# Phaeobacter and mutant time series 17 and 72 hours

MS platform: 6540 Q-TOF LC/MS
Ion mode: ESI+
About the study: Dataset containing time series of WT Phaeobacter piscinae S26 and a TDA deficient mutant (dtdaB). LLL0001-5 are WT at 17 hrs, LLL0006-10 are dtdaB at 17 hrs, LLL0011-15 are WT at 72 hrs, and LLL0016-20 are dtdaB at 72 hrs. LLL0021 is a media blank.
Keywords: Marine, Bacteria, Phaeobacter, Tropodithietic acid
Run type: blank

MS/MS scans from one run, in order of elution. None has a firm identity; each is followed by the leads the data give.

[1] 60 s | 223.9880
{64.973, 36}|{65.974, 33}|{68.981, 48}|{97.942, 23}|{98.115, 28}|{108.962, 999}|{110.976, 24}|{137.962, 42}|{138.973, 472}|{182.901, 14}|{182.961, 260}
Reads as inorganic or metal-containing ion. Estimated probability 0.80.

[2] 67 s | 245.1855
{44.048, 54}|{62.980, 27}|{80.947, 24}|{86.096, 999} C5H12N+|{87.037, 17}|{132.101, 34}|{167.998, 32}|{176.067, 44}|{177.068, 11}|{184.982, 34}|{199.177, 36}|{245.186, 217} C12H25N2O3+ precursor
Likely formula C12H24N2O3 ([M+H]+, ion C12H25N2O3+). Class: Carboxylic acids and derivatives. A better scan would help confirm this. Estimated probability 0.92.

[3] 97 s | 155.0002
{43.017, 104} C2H3O+|{55.934, 117}|{56.965, 108}|{82.981, 88} H3O3S+|{92.037, 39}|{94.961, 61}|{95.008, 53}|{108.996, 190} C2H5O3S+|{111.012, 999} C2H7O3S+|{129.066, 83}|{136.990, 76} C3H5O4S+|{138.018, 64}|{155.001, 665} C3H7O5S+ precursor
Ion formula probably C3H7O5S+. Estimated probability 0.64.

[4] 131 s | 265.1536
{55.054, 39}|{72.081, 999} C4H10N+|{117.091, 21}|{118.087, 16}|{120.080, 173} C8H10N+|{137.082, 18}|{138.091, 19}|{139.007, 27}|{149.060, 16}|{158.102, 30}|{166.087, 260} C9H12NO2+|{205.097, 31}|{223.976, 23}|{224.095, 12}|{237.150, 18}|{263.071, 21}|{265.156, 156} C14H21N2O3+ precursor
[M+H]+ of C14H20N2O3; probably Valylphenylalanine, CC(C)C(N)C(=O)NC(Cc1ccccc1)C(=O)O or a near isomer. Estimated probability 0.76.
Ranked candidates for C14H20N2O3 [M+H]+: 76% Valylphenylalanine, CC(C)C(N)C(=O)NC(Cc1ccccc1)C(=O)O; 24% none of these

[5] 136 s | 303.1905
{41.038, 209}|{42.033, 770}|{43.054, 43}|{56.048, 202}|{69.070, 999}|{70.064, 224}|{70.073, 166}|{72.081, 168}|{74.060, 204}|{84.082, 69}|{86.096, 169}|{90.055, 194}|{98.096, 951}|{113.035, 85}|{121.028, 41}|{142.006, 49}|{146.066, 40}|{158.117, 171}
Formula candidates: C14H27N2O5+ 0.51. If right, neutral C14H26N2O5, [M+H]+. Assuming C14H27N2O5+: peaks explained: 158.117 C8H16NO2+, 121.028 C7H5O2+, 113.035 C4H5N2O2+, 98.096 C6H12N+, 90.055 C3H8NO2+, 86.096 C5H12N+, 74.060 C3H8NO+, 72.081 C4H10N+, 70.064 C4H8N+, 69.070 C5H9+, 56.048 C3H6N+, 43.054 C3H7+, 42.033 C2H4N+, 41.038 C3H5+.

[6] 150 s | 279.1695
{86.096, 360} C5H12N+|{120.080, 999} C8H10N+|{121.085, 14}|{132.103, 42} C6H14NO2+|{153.023, 20}|{166.087, 40} C9H12NO2+|{198.037, 13}|{223.102, 15}|{233.097, 20}|{233.161, 19}|{237.956, 15}|{238.004, 15}|{256.091, 31}|{256.910, 14}|{279.170, 290} C15H23N2O3+ precursor
Tentatively H-Phe-Leu-OH, CC(C)CC(NC(=O)C(N)Cc1ccccc1)C(=O)O or a related isomer (C15H22N2O3, [M+H]+). Estimated probability 0.55.

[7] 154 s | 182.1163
{43.017, 135} C2H3O+|{45.033, 128} C2H5O+|{51.022, 128} C4H3+|{55.945, 292}|{56.049, 620} C3H6N+|{56.942, 137}|{56.965, 212}|{62.981, 189}|{63.944, 152}|{67.040, 169}|{68.023, 140}|{68.049, 458} C4H6N+|{80.050, 258} C5H6N+|{82.014, 181}|{82.064, 122} C5H8N+|{84.081, 999} C5H10N+|{110.060, 191} C6H8NO+|{122.095, 153}
Likely formula C10H15NO2 ([M+H]+, ion C10H16NO2+). Estimated probability 0.84.

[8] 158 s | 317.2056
{41.038, 157} C3H5+|{42.034, 118} C2H4N+|{43.053, 33}|{44.049, 85} C2H6N+|{45.033, 71} C2H5O+|{56.049, 139} C3H6N+|{62.060, 28}|{67.054, 25}|{69.070, 724} C5H9+|{70.064, 108} C4H8N+|{74.060, 69} C3H8NO+|{83.074, 26}|{86.096, 68} C5H12N+|{90.055, 308} C3H8NO2+|{98.096, 999} C6H12N+|{102.055, 48} C4H8NO2+|{116.072, 24}|{158.118, 180} C8H16NO2+
Ion formula probably C15H29N2O5+. Estimated probability 0.51.

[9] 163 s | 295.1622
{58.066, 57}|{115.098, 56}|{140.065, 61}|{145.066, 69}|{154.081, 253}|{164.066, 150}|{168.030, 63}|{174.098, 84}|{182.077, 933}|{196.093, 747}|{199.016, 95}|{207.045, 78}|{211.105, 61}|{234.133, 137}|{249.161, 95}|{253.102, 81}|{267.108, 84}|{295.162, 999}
Low-mass fragments fit 58.066 C3H8N+.

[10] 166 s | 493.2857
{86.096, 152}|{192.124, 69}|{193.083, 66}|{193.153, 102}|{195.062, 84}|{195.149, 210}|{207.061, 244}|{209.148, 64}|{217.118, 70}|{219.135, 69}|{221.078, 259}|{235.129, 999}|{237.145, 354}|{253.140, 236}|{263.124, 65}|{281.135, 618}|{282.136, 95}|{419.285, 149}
Neutral losses: C2H2O3 to 419.285. Low-mass fragments fit 86.096 C5H12N+. Commonly read as 86.096 (leucine or isoleucine immonium), though other structures fit.

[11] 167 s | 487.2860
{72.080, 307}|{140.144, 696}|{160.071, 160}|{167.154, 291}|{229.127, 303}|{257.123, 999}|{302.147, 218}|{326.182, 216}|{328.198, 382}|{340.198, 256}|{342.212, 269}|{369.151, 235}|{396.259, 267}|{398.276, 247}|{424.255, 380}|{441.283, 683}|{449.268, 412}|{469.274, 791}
Neutral losses: CH2O2 to 441.283. Low-mass fragments fit 167.154 C10H19N2+, 140.144 C9H18N+, 72.080 C4H10N+. Formula candidates: C21H39N6O7+ 0.37.

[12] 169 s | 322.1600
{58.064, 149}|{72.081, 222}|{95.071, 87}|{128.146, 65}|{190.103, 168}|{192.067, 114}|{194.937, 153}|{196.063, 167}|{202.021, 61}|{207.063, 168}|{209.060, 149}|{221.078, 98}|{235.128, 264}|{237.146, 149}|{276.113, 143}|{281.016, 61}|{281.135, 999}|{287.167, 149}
Low-mass fragments fit 72.081 C4H10N+.

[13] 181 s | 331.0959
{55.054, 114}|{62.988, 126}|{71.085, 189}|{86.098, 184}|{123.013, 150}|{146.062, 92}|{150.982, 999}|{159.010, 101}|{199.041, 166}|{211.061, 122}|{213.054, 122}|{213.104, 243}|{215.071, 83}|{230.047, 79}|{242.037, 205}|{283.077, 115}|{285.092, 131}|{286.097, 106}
Neutral losses: CH2O2 to 285.092. Low-mass fragments fit 71.085 C5H11+, 55.054 C4H7+.

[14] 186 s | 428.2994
{43.053, 183} C3H7+|{57.070, 336} C4H9+|{71.086, 163} C5H11+|{81.031, 18}|{96.044, 48} C5H6NO+|{105.071, 62}|{130.159, 999} C8H20N+|{135.082, 69}|{151.994, 23}|{160.990, 68}|{299.031, 79}|{347.001, 51}|{365.657, 21}
Ion formula probably C23H42NO6+. Estimated probability 0.81.

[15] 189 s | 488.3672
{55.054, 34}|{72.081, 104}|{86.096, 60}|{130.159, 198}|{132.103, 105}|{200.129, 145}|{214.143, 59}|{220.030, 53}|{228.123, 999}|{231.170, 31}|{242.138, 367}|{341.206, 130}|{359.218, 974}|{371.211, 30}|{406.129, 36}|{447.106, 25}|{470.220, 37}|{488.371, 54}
Low-mass fragments fit 130.159 C8H20N+, 86.096 C5H12N+, 72.081 C4H10N+. Formula candidates: C25H50N3O6+ 0.11.

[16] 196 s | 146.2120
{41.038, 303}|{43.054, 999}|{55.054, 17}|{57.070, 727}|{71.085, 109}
No confident match or formula.

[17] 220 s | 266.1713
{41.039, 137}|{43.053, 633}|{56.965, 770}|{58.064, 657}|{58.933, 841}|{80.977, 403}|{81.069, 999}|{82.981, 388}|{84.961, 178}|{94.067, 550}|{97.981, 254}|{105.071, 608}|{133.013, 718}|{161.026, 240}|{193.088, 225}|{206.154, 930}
Ion formula C13H25NNaO3+; adduct and structure open. This ion alone may not settle the call.

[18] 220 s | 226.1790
{44.050, 316} C2H6N+|{81.068, 244}|{97.064, 177} C6H9O+|{121.036, 401}|{124.112, 150} C8H14N+|{138.046, 156}|{138.128, 210} C9H16N+|{143.996, 364}|{154.158, 195} C10H20N+|{163.147, 336}|{168.173, 125}|{169.085, 138}|{173.133, 211} C13H17+|{180.173, 167} C12H22N+|{181.160, 146}|{184.132, 106} C10H18NO2+|{208.169, 999} C13H22NO+|{226.179, 826} C13H24NO2+ precursor
Likely formula C13H23NO2 ([M+H]+, ion C13H24NO2+). Estimated probability 0.84.
Ranked candidates for C13H23NO2 [M+H]+: 6% 12-cyanododecanoic acid, N#CCCCCCCCCCCCC(=O)O; 5% O=C1CCCCCCCCCCCNC1=O (in silico); 3% azacyclotetradecane-2,7-dione, O=C1CCCCCCCNC(=O)CCCC1; 86% none of these

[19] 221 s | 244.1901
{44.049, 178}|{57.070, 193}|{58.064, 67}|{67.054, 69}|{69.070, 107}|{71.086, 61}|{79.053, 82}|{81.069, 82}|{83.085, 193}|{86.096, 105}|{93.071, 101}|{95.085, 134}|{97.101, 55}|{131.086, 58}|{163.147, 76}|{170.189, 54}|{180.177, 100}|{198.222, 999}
Likely formula C13H25NO3 ([M+H]+, ion C13H26NO3+). Some main peaks are unassigned, so the spectrum may be mixed.

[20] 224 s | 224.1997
{41.039, 44} C3H5+|{43.053, 110} C3H7+|{55.056, 24}|{57.070, 245} C4H9+|{67.054, 422} C5H7+|{69.070, 95} C5H9+|{71.086, 114} C5H11+|{93.977, 31}|{94.065, 160} C6H8N+|{95.049, 350} C6H7O+|{97.064, 76} C6H9O+|{109.065, 39} C7H9O+|{111.103, 27}|{112.075, 124} C6H10NO+|{130.160, 100} C8H20N+|{137.966, 32}|{196.205, 44} C13H26N+|{224.201, 999} C14H26NO+ precursor
[M+H]+ of C14H25NO; best candidate, uncertain: N-octylhexa-2,4-dienamide, CC=CC=CC(=O)NCCCCCCCC. Estimated probability 0.55.
Ranked candidates for C14H25NO [M+H]+: 55% N-octylhexa-2,4-dienamide, CC=CC=CC(=O)NCCCCCCCC; 45% none of these

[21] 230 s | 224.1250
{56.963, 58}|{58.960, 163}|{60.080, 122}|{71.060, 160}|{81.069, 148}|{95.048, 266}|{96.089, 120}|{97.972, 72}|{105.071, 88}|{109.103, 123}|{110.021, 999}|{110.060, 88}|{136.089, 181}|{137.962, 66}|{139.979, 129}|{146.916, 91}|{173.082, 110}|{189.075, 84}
Low-mass fragments fit 71.060 C3H7N2+, 60.080 C3H10N+.

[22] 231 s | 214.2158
{41.039, 136} C3H5+|{42.033, 154} C2H4N+|{43.053, 919} C3H7+|{44.048, 221}|{55.934, 198}|{57.070, 999} C4H9+|{67.054, 137} C5H7+|{69.070, 209} C5H9+|{71.086, 248} C5H11+|{85.065, 136} C5H9O+|{96.961, 687}|{101.939, 321}|{102.092, 667} C5H12NO+|{108.087, 162}|{127.110, 146} C8H15O+|{131.952, 128}|{196.208, 142}|{214.215, 729} C13H28NO+ precursor
Likely formula C13H27NO ([M+H]+, ion C13H28NO+). Estimated probability 0.84.

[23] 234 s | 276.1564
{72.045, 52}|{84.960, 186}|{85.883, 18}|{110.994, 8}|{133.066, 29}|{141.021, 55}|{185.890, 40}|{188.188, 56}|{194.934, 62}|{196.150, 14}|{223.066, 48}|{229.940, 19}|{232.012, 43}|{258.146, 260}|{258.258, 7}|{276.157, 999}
Neutral losses: H2O to 258.146. Low-mass fragments fit 72.045 C3H6NO+.

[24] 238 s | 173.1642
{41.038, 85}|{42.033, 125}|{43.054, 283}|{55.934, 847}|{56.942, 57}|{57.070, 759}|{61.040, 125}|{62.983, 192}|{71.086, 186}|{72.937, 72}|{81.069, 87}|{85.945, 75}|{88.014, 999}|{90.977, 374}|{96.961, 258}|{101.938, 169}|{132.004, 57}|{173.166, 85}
Ion formula probably C9H21N2O+. This spectrum alone may not be enough to confirm it. Some main peaks are unassigned, so the spectrum may be mixed.

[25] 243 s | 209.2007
{41.039, 61} C3H5+|{43.053, 259} C3H7+|{55.054, 65} C4H7+|{57.070, 164} C4H9+|{58.063, 55}|{67.054, 93} C5H7+|{71.085, 141} C5H11+|{81.068, 54}|{82.064, 75} C5H8N+|{84.960, 52}|{97.037, 185}|{97.075, 999} C5H9N2+|{97.992, 85}|{98.059, 80}|{153.100, 148}|{167.086, 59}|{185.057, 55}|{209.202, 948} C13H25N2+ precursor
Likely formula C13H24N2 ([M+H]+, ion C13H25N2+). Estimated probability 0.86.
Ranked candidates for C13H24N2 [M+H]+: 28% 3,5-dimethyl-1-octylpyrazole, CCCCCCCCn1nc(C)cc1C; 72% none of these
